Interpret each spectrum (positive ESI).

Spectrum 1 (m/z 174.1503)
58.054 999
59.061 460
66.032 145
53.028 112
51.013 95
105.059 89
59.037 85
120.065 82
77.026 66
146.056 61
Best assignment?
No annotation. Elutes at 0.5 min.

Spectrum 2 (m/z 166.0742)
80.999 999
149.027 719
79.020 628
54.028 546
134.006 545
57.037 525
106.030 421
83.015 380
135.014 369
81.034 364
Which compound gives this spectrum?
No confident match or formula. Elutes at 0.3 min.

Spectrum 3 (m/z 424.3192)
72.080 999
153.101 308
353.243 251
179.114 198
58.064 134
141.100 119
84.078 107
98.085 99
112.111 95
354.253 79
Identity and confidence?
Fragments with one fitting formula: 112.111 C7H14N+, 72.080 C4H10N+. Elutes at 0.9 min.

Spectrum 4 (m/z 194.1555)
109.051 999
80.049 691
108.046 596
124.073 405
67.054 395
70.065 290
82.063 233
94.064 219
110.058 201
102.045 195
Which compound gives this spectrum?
Fragments with one fitting formula: 80.049 C5H6N+, 70.065 C4H8N+. Elutes at 0.9 min.

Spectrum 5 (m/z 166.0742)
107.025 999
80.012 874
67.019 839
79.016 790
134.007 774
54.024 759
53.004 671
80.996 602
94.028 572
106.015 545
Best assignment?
No annotation. Elutes at 0.7 min.

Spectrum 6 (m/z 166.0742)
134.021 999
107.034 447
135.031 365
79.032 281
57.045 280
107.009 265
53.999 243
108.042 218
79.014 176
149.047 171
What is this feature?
Losses from the precursor: NH3 to 149.047. Fragments with one fitting formula: 57.045 C2H5N2+. Elutes at 0.3 min.

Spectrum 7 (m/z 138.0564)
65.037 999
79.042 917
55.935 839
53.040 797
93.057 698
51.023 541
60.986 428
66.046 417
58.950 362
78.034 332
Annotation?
Fragments with one fitting formula: 78.034 C5H4N+. Elutes at 0.1 min.

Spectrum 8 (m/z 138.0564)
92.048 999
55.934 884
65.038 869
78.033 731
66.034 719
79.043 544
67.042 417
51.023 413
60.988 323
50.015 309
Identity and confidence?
Fragments with one fitting formula: 66.034 C4H4N+, 51.023 C4H3+. Elutes at 0.2 min.

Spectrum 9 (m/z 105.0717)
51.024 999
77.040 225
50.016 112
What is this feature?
Losses from the precursor: C2H4 to 77.040. Fragments with one fitting formula: 51.024 C4H3+. Elutes at 0.6 min.

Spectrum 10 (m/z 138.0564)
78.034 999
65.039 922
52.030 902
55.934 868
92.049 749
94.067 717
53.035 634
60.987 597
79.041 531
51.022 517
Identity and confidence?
Losses from the precursor: CO2 to 94.067. Fragments with one fitting formula: 92.049 C6H6N+, 65.039 C5H5+. Elutes at 0.2 min.

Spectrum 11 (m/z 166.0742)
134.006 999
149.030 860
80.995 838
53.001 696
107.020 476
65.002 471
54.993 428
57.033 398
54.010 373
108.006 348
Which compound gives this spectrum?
Fragments with one fitting formula: 57.033 C3H5O+. Elutes at 0.4 min.

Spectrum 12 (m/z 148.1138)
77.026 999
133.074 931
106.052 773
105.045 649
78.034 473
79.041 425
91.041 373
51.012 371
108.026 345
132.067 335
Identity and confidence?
Fragments with one fitting formula: 78.034 C5H4N+. Elutes at 0.5 min.

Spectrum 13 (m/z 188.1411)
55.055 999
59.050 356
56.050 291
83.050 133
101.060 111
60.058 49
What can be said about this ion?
Fragments with one fitting formula: 59.050 C3H7O+, 56.050 C3H6N+, 55.055 C4H7+. Elutes at 0.8 min.

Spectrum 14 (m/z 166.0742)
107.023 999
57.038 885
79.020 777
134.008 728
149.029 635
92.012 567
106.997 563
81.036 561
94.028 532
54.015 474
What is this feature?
Unknown. Elutes at 0.3 min.

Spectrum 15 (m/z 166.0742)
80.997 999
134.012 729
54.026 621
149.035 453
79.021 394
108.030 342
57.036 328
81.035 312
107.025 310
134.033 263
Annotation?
Not annotated. Elutes at 0.7 min.

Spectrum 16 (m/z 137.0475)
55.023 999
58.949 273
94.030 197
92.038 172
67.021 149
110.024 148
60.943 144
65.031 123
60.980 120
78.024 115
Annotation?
Fragments with one fitting formula: 110.024 C5H4NO2+, 94.030 C5H4NO+. Elutes at 0.4 min.

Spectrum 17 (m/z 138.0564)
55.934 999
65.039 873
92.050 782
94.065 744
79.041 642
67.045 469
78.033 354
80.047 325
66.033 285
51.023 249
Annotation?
Losses from the precursor: CH2O2 to 92.050. Fragments with one fitting formula: 92.050 C6H6N+, 65.039 C5H5+. Elutes at 0.1 min.

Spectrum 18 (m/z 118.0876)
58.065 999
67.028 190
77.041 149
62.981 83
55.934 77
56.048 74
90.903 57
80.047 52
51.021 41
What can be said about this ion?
Fragments with one fitting formula: 58.065 C3H8N+. Elutes at 0.2 min.

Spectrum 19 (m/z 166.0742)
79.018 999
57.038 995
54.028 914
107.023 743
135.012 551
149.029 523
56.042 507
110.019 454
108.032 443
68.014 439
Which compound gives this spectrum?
No annotation. Elutes at 0.4 min.

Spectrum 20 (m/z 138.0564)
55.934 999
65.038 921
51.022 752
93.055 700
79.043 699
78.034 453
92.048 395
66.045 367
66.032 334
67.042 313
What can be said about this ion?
Fragments with one fitting formula: 78.034 C5H4N+. Elutes at 0.2 min.

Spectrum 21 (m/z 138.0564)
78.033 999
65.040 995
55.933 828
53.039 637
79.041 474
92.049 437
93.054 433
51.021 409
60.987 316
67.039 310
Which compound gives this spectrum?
Fragments with one fitting formula: 65.040 C5H5+, 53.039 C4H5+. Elutes at 0.1 min.

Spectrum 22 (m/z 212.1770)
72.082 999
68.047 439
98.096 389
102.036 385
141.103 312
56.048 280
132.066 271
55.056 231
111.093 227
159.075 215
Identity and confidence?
Fragments with one fitting formula: 141.103 C7H13N2O+, 98.096 C6H12N+, 72.082 C4H10N+. Elutes at 0.3 min.

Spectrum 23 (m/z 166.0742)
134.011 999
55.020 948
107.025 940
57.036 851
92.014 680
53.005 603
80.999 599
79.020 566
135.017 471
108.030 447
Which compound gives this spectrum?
Unassigned. Elutes at 0.7 min.

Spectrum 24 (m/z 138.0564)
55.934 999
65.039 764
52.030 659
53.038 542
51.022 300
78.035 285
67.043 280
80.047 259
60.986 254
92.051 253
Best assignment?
Losses from the precursor: CH2O2 to 92.051, C2H4O2 to 78.035. Fragments with one fitting formula: 65.039 C5H5+. Elutes at 0.2 min.

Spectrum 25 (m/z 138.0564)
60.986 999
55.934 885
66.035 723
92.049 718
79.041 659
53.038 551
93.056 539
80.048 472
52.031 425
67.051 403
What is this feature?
Fragments with one fitting formula: 53.038 C4H5+. Elutes at 0.2 min.

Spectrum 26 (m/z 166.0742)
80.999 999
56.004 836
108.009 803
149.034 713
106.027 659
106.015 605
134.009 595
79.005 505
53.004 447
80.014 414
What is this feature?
No confident match or formula. Elutes at 0.7 min.

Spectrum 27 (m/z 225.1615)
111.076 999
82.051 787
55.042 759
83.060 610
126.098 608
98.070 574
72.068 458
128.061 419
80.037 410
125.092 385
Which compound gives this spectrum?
No annotation. Elutes at 0.5 min.

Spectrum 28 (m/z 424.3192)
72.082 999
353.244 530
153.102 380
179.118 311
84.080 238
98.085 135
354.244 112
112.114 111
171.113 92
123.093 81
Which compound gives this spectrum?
Fragments with one fitting formula: 84.080 C5H10N+, 72.082 C4H10N+. Elutes at 0.9 min.

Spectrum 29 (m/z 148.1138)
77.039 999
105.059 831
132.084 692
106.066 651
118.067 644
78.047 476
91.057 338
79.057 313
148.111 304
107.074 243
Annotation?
Fragments with one fitting formula: 106.066 C7H8N+, 77.039 C6H5+. Elutes at 0.4 min.

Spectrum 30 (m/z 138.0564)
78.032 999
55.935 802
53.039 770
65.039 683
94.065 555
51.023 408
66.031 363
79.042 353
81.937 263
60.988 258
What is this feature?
Fragments with one fitting formula: 65.039 C5H5+, 53.039 C4H5+, 51.023 C4H3+. Elutes at 0.2 min.

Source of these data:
Organism listed for the study: Marine sponges, algae and tunicates
Study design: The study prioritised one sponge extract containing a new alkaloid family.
Material: marine sponge n-BuOH extract
Extract: n-BuOH partition of EtOH extract
Method: UPLC-QTOF MS/MS, Agilent 6545
Project: Marine Specimens Lab
Repository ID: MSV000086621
